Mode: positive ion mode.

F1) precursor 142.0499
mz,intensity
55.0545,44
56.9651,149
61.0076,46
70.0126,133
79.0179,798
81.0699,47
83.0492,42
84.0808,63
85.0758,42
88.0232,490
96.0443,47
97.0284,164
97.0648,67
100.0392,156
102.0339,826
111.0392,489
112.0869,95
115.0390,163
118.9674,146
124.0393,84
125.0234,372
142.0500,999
Best ion formula, uncertain: C6H8NO3+. Eluted at 444 s.

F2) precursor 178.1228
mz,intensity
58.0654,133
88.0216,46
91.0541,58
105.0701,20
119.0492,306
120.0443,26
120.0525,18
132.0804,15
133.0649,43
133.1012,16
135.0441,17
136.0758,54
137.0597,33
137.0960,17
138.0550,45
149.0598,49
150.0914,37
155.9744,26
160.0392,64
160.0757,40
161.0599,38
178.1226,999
C11H16NO+; most likely C11H15NO as [M+H]+. No structure assigned. Estimated probability 0.83. Eluted at 445 s.
Assigned peaks: 58.0654 C3H8N+; 91.0541 C7H7+; 105.0701 C8H9+; 119.0492 C8H7O+; 120.0443 C7H6NO+; 132.0804 C9H10N+; 133.0649 C9H9O+; 133.1012 C10H13+; 136.0758 C8H10NO+; 137.0960 C9H13O+; 150.0914 C9H12NO+; 178.1226 C11H16NO+ (precursor)

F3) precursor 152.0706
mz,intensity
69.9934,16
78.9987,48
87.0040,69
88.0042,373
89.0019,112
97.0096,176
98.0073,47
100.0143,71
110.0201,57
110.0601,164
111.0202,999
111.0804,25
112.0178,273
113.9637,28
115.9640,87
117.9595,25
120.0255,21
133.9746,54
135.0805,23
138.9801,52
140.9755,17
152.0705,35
Best ion formula, uncertain: C8H10NO2+. Some main peaks are unassigned, so the spectrum may be mixed. Eluted at 439 s.

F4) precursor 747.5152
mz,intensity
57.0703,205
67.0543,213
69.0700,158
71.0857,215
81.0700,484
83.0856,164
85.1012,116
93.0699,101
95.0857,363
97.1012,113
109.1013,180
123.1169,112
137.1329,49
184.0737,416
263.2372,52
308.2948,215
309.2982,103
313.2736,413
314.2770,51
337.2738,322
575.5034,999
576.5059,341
By mass alone: 123.1169 C9H15+, 109.1013 C8H13+, 97.1012 C7H13+, 95.0857 C7H11+, 93.0699 C7H9+, 85.1012 C6H13+, 83.0856 C6H11+, 81.0700 C6H9+, 71.0857 C5H11+, 69.0700 C5H9+, 67.0543 C5H7+, 57.0703 C4H9+. Candidate ion formulas, none certain: C42H71N2O9+, score 0.45. Eluted at 452 s.

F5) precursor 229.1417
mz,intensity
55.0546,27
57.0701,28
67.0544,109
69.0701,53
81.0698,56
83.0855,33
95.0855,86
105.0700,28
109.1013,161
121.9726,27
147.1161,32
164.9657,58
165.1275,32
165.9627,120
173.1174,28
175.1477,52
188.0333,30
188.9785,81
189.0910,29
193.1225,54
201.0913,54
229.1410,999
Best ion formula, uncertain: C10H22NaO4+. The call may need more than this one scan. Eluted at 443 s.

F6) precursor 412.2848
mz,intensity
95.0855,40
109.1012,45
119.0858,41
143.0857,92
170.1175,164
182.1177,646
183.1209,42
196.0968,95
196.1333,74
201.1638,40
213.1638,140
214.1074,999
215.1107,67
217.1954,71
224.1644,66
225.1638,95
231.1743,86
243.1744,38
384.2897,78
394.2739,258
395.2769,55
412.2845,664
The ion is C26H38NO3+. Estimated probability 0.99. Eluted at 450 s.
Assigned peaks: 109.1012 C8H13+; 119.0858 C9H11+; 143.0857 C11H11+; 170.1175 C9H16NO2+; 182.1177 C10H16NO2+; 196.0968 C10H14NO3+; 196.1333 C11H18NO2+; 201.1638 C15H21+; 213.1638 C16H21+; 217.1954 C16H25+; 224.1644 C13H22NO2+; 225.1638 C17H21+; 231.1743 C16H23O+; 384.2897 C25H38NO2+; 394.2739 C26H36NO2+; 412.2845 C26H38NO3+ (precursor)

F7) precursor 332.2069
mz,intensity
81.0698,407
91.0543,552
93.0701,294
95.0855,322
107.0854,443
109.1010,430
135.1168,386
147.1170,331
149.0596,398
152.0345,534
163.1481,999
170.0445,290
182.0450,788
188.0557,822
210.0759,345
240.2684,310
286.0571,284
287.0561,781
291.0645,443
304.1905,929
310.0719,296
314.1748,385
Best ion formula, uncertain: C16H30NO6+. The call may need more than this one scan. Estimated probability 0.72. Eluted at 440 s.
Assigned peaks: 81.0698 C6H9+; 91.0543 C7H7+; 93.0701 C7H9+; 95.0855 C7H11+; 107.0854 C8H11+; 109.1010 C8H13+; 135.1168 C10H15+; 147.1170 C11H15+; 149.0596 C9H9O2+; 152.0345 C7H6NO3+; 163.1481 C12H19+; 170.0445 C7H8NO4+; 182.0450 C8H8NO4+; 188.0557 C7H10NO5+

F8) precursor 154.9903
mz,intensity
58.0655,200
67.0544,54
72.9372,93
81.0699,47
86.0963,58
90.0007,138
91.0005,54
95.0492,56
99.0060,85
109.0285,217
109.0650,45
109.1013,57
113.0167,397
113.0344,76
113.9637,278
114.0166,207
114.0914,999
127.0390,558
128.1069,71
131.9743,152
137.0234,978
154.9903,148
Likely iron adduct ion: FeC4H7N2O+. This scan alone may not settle the call. Estimated probability 0.91. Eluted at 452 s.

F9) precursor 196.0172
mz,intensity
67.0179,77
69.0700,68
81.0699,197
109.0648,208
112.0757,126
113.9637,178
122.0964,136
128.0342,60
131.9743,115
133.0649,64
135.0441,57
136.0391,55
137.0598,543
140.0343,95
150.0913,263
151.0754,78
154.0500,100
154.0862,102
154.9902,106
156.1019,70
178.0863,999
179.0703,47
By mass alone: 67.0179 C4H3O+. Eluted at 443 s.

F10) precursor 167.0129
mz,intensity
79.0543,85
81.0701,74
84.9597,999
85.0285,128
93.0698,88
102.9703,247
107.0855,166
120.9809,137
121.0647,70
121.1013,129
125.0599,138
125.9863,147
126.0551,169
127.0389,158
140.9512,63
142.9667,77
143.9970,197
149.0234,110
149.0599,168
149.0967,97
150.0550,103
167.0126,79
Likely inorganic or metal-containing ion. This scan alone may not settle the call. Estimated probability 0.78. Eluted at 446 s.

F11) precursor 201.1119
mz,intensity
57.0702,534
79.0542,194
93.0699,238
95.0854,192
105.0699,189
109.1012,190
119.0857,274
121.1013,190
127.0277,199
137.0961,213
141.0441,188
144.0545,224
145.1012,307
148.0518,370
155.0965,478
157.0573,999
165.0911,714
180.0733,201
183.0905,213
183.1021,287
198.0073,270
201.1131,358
C10H17O4+; most likely C10H16O4 as [M+H]+. No structure assigned. Eluted at 442 s.

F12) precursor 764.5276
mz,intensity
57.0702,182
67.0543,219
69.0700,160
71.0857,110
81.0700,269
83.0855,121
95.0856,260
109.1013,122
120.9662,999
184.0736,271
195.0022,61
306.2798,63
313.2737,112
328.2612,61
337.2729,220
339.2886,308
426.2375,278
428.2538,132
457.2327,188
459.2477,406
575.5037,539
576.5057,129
By mass alone: 109.1013 C8H13+, 95.0856 C7H11+, 83.0855 C6H11+, 81.0700 C6H9+, 71.0857 C5H11+, 69.0700 C5H9+, 67.0543 C5H7+, 57.0702 C4H9+. Eluted at 447 s.

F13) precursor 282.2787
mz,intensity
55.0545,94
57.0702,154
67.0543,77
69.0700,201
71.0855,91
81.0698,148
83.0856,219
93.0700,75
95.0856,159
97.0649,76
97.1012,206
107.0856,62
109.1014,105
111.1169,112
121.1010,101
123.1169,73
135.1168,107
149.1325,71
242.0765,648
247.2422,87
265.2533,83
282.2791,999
The ion is C18H36NO+. Estimated probability 0.99. Eluted at 445 s.
Assigned peaks: 55.0545 C4H7+; 57.0702 C4H9+; 67.0543 C5H7+; 69.0700 C5H9+; 71.0855 C5H11+; 81.0698 C6H9+; 83.0856 C6H11+; 93.0700 C7H9+; 95.0856 C7H11+; 97.0649 C6H9O+; 97.1012 C7H13+; 107.0856 C8H11+; 109.1014 C8H13+; 111.1169 C8H15+; 121.1010 C9H13+; 123.1169 C9H15+; 135.1168 C10H15+; 149.1325 C11H17+; 247.2422 C18H31+; 265.2533 C18H33O+; 282.2791 C18H36NO+ (precursor)

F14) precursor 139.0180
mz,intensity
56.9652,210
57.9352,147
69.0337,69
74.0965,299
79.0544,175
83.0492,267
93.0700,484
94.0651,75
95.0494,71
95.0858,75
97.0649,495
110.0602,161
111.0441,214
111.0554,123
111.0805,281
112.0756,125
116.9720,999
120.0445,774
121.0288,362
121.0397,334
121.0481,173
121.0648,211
No annotation. Eluted at 450 s.

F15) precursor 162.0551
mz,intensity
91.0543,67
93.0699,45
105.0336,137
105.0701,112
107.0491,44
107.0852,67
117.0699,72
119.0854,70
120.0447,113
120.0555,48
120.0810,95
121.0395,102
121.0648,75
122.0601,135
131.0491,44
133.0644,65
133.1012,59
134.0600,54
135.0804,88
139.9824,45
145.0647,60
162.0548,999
C9H8NO2+; most likely C9H7NO2 as [M+H]+. No structure assigned. Eluted at 447 s.

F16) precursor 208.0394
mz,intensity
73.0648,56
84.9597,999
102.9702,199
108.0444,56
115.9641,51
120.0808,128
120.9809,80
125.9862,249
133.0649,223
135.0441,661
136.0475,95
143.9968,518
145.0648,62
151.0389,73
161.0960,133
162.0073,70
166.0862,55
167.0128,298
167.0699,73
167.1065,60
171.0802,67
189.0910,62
Likely calcium adduct ion: CaC7H10N3O2+. This scan alone may not settle the call. Estimated probability 0.79. Eluted at 442 s.

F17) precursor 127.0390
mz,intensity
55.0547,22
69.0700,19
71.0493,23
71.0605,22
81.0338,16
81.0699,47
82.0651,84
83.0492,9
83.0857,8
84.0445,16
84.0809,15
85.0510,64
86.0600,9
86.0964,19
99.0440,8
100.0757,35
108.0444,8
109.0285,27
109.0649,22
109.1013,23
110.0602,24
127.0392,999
Mass differences fit H2O to 109.0285, CO2 to 83.0492, CH2O2 to 81.0338. By mass alone: 109.0285 C6H5O2+, 99.0440 C5H7O2+, 83.0492 C5H7O+, 81.0338 C5H5O+, 71.0493 C4H7O+, 55.0547 C4H7+. Eluted at 436 s.

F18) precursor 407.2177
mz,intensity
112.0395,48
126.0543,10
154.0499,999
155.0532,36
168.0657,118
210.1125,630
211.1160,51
By mass alone: 168.0657 C8H10NO3+, 154.0499 C7H8NO3+. Eluted at 455 s.

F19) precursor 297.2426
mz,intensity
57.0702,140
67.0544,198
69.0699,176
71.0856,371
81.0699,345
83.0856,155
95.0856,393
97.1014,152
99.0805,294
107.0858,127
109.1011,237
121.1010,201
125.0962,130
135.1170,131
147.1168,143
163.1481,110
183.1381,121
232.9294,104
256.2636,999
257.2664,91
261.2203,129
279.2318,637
The ion is C18H33O3+. Estimated probability 1.00. Eluted at 431 s.
Assigned peaks: 57.0702 C4H9+; 67.0544 C5H7+; 69.0699 C5H9+; 71.0856 C5H11+; 81.0699 C6H9+; 83.0856 C6H11+; 95.0856 C7H11+; 97.1014 C7H13+; 99.0805 C6H11O+; 107.0858 C8H11+; 109.1011 C8H13+; 121.1010 C9H13+; 125.0962 C8H13O+; 135.1170 C10H15+; 147.1168 C11H15+; 163.1481 C12H19+; 183.1381 C11H19O2+; 279.2318 C18H31O2+

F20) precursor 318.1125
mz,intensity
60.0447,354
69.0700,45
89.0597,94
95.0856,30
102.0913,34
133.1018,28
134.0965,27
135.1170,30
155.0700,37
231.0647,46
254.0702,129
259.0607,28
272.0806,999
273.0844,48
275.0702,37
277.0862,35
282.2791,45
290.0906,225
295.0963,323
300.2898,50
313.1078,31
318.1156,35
By mass alone: 89.0597 C4H9O2+, 60.0447 C2H6NO+. Eluted at 441 s.

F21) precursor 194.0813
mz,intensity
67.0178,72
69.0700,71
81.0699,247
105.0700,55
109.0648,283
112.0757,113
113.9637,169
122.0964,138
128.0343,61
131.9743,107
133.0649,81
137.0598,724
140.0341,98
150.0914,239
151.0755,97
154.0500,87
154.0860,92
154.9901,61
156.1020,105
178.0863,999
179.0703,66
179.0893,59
The ion is C10H12NO3+. Estimated probability 0.96. Eluted at 450 s.
Assigned peaks: 67.0178 C4H3O+; 69.0700 C5H9+; 81.0699 C6H9+; 105.0700 C8H9+; 109.0648 C7H9O+; 112.0757 C6H10NO+; 122.0964 C8H12N+; 128.0343 C5H6NO3+; 133.0649 C9H9O+; 137.0598 C8H9O2+; 140.0341 C6H6NO3+; 150.0914 C9H12NO+; 151.0755 C9H11O2+; 154.0500 C7H8NO3+

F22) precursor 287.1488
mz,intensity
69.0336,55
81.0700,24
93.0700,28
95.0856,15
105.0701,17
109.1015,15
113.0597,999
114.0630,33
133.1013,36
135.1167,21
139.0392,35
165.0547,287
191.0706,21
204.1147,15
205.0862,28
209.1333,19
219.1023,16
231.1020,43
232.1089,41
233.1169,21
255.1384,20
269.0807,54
[M+H]+ of C14H22O6; best candidate, uncertain: C=C(C)C(=O)OCCOCCOCCOC(=O)C(=C)C. Estimated probability 0.69. Eluted at 443 s.
Chance of each structure for C14H22O6 [M+H]+: C=C(C)C(=O)OCCOCCOCCOC(=O)C(=C)C, p=69%; something else, p=31%
Assigned peaks: 69.0336 C4H5O+; 113.0597 C6H9O2+

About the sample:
Species: Alternaria
Acquired on: Q Exactive
Preparation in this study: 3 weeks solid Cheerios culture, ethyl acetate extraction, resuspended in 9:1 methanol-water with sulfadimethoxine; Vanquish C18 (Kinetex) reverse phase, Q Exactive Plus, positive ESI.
Material: fungal culture extract
Method: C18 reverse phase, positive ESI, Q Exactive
Extract: ethyl acetate
Time: 3 weeks
Project: Chemical and Genetic Fungal Diversity
MassIVE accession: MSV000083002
